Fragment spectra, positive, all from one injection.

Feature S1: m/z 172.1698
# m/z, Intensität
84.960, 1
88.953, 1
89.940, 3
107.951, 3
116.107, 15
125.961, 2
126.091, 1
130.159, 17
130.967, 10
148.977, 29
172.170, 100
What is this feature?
Mass differences fit C2H2O to 130.159, C4H8 to 116.107. Fragment formulas: 130.159 C8H20N+, 116.107 C6H14NO+. Ion formula C10H22NO+; adduct and structure open. Retention time: 6.8 min.

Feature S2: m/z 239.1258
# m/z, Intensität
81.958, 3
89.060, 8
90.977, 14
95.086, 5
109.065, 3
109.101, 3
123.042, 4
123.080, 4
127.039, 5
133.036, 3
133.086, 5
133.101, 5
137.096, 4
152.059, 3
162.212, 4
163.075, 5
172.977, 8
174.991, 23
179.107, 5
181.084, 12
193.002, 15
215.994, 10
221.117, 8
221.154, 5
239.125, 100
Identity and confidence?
Mass differences fit H2O to 221.117. Tentative composition C11H20NaO4+. This spectrum alone may not be enough to confirm it. Retention time: 7.0 min.

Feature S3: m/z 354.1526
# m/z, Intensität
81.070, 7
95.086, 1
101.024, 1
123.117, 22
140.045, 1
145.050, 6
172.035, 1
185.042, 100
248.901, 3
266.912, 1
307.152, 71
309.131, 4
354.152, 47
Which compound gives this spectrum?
Tentative composition C15H25NNaO7+. Estimated probability 0.51. Retention time: 7.0 min.

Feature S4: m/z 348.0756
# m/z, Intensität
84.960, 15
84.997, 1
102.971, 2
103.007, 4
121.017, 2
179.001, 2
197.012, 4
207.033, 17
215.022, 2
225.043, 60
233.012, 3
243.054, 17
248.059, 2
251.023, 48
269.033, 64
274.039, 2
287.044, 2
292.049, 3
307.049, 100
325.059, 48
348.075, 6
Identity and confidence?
Reads as metal adduct ion. Estimated probability 0.64. Retention time: 7.3 min.

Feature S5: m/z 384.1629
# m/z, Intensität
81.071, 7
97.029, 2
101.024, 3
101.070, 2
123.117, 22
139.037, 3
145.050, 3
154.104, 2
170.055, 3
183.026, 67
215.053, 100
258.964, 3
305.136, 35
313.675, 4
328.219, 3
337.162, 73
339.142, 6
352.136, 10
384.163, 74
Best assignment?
Fragment formulas: 305.136 C15H22NaO5+, 215.053 C7H12NaO6+, 183.026 C6H8NaO5+, 123.117 C9H15+. C16H27NNaO8+; most likely C16H27NO8 as [M+Na]+. No structure assigned. Estimated probability 0.72. Retention time: 7.3 min.

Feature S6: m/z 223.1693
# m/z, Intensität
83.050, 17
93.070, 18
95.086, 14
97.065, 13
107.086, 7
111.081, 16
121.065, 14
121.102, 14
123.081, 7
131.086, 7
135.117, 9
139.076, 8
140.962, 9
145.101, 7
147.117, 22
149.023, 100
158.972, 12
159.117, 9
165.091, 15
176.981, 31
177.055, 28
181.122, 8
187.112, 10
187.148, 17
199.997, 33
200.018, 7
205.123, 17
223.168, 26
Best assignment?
Mass differences fit 2 H2O to 187.148. Main product ions: 187.148 C14H19+, 165.091 C10H13O2+, 147.117 C11H15+, 111.081 C7H11O+, 93.070 C7H9+, 83.050 C5H7O+. Tentative composition C14H23O2+. Retention time: 7.5 min.

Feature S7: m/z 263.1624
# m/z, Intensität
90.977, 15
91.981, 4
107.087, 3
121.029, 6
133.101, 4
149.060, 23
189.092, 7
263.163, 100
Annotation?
Tentative composition C14H24NaO3+. Another ion of the same compound would help confirm this. Retention time: 7.6 min.

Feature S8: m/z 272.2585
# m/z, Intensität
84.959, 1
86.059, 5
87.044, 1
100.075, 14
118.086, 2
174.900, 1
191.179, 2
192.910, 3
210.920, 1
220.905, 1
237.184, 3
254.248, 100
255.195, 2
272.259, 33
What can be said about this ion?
Mass differences fit H2O to 254.248. Assigned ions: 254.248 C16H32NO+, 100.075 C5H10NO+, 86.059 C4H8NO+. C16H34NO2+; most likely C16H33NO2 as [M+H]+. No structure assigned. Estimated probability 0.80. Retention time: 7.6 min.
Candidates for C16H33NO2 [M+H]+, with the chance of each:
CCCCCCCCCCCCN1CCOC(O)C1 (in silico): 11%
something else: 89%

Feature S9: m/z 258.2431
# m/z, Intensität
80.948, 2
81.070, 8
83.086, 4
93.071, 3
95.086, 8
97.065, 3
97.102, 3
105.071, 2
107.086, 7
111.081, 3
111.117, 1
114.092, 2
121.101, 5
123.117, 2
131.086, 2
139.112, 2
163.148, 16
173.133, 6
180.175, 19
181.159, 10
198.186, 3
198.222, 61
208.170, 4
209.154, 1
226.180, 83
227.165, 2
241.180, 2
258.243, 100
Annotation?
Mass differences fit C2H4O2 to 198.222. Main product ions: 198.222 C13H28N+, 181.159 C12H21O+, 180.175 C12H22N+, 163.148 C12H19+. Ion formula C15H32NO2+; adduct and structure open. Estimated probability 0.92. Retention time: 7.6 min.

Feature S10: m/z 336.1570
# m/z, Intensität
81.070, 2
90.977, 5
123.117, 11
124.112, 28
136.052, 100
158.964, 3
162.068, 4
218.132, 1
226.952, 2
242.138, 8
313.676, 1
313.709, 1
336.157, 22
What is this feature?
Peaks explained: 242.138 C12H20NO4+, 136.052 C5H11ClNO+, 124.112 C8H14N+, 123.117 C9H15+. Tentative composition C15H27ClNO5+. Estimated probability 0.50. Retention time: 7.9 min.
Candidates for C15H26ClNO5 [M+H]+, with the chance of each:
CC1(C)CC(OC(=O)CCC(=O)O)CC(C)(C)N1OCCCl (in silico): 15%
something else: 85%

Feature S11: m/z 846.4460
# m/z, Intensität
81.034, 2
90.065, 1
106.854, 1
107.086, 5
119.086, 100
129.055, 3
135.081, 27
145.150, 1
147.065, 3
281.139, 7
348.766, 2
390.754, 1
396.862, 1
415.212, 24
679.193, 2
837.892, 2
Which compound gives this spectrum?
By mass alone: 135.081 C9H11O+, 119.086 C9H11+. Retention time: 8.3 min.

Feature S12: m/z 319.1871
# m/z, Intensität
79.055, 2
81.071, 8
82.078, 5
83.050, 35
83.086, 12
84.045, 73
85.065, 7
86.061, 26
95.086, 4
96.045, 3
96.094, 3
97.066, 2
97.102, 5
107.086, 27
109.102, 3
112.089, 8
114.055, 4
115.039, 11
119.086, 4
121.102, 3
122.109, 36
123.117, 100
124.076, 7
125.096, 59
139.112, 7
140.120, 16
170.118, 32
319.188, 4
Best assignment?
C14H27N2O6+; most likely C14H23NO6 as [M+NH4]+. No structure assigned. Another ion of the same compound would help confirm this. Estimated probability 0.86. Retention time: 8.4 min.

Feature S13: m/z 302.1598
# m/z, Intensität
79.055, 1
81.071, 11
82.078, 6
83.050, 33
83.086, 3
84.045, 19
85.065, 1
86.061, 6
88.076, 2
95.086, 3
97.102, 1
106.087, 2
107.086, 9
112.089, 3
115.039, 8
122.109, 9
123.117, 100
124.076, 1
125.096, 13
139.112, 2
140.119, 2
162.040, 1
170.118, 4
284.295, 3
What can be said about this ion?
Main product ions: 125.096 C8H13O+, 123.117 C9H15+, 107.086 C8H11+, 84.045 C4H6NO+, 83.050 C5H7O+, 81.071 C6H9+. Tentative composition C14H24NO6+. Estimated probability 0.53. Retention time: 8.4 min.

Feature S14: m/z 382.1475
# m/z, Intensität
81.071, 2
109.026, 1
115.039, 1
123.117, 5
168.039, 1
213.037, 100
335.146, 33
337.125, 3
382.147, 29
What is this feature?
Assigned ions: 213.037 C7H10NaO6+, 123.117 C9H15+. Tentative composition C16H25NNaO8+. Estimated probability 0.64. Retention time: 8.5 min.

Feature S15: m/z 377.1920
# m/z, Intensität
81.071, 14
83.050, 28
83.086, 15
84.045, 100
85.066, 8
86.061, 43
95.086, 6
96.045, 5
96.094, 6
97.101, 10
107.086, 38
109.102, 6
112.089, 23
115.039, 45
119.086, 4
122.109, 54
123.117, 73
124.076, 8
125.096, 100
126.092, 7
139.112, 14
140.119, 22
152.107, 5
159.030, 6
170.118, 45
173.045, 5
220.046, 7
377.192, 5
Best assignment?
Candidate ion formulas, none certain: C16H29N2O8+, score 0.62. The first would be C16H28N2O8 as [M+H]+. If C16H29N2O8+: fragment formulas: 170.118 C9H16NO2+, 125.096 C8H13O+, 123.117 C9H15+, 84.045 C4H6NO+. Retention time: 8.5 min.

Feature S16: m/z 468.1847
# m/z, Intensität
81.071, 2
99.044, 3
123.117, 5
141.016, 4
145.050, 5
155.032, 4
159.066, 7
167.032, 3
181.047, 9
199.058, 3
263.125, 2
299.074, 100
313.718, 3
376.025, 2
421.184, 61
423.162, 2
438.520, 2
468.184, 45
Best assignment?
By mass alone: 159.066 C7H11O4+, 145.050 C6H9O4+. Candidate ion formulas, none certain: C20H31NNaO10+, score 0.49. Retention time: 8.8 min.

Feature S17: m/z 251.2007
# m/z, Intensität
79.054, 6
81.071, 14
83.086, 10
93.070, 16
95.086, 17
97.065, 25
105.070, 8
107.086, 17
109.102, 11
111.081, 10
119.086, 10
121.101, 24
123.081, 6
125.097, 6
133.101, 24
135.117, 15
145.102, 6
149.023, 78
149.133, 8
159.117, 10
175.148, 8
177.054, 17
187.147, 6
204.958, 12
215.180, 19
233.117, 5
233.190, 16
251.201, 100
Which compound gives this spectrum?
Mass differences fit H2O to 233.190, 2 H2O to 215.180. Fragments: 215.180 C16H23+, 133.101 C10H13+, 121.101 C9H13+, 97.065 C6H9O+. Ion formula C16H27O2+; adduct and structure open. Estimated probability 0.99. Retention time: 8.9 min.

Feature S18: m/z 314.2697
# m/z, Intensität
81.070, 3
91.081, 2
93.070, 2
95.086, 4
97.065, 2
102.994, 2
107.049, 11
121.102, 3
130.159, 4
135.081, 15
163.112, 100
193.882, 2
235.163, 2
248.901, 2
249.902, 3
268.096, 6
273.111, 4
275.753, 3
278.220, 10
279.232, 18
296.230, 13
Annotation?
Mass differences fit H2O + NH3 to 279.232. Ion formula C18H36NO3+; adduct and structure open. This scan alone may not settle the call. Estimated probability 0.94. Retention time: 8.9 min.

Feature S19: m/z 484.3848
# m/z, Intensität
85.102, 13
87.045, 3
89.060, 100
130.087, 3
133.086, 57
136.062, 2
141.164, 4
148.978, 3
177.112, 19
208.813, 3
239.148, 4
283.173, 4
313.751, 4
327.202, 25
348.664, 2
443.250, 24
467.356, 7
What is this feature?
Fragments: 133.086 C6H13O3+, 89.060 C4H9O2+. Tentatively CCCCCCCCCCOCCOCCOCCOCCOCCOCCOCCO or a related isomer (C24H50O8, [M+NH4]+). Class: Organooxygen compounds. Estimated probability 0.63. Retention time: 9.2 min.
Candidates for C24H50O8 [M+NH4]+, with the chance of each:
CCCCCCCCCCOCCOCCOCCOCCOCCOCCOCCO: 63%
something else: 37%

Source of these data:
Species: Mus musculus
MS platform: Q Exactive
Preparation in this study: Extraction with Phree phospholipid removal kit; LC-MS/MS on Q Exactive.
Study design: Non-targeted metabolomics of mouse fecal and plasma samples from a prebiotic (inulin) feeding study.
This injection: treatment: inulin prebiotic; extract: Phree phospholipid removal kit
Data set: Plasma and Fecal Samples
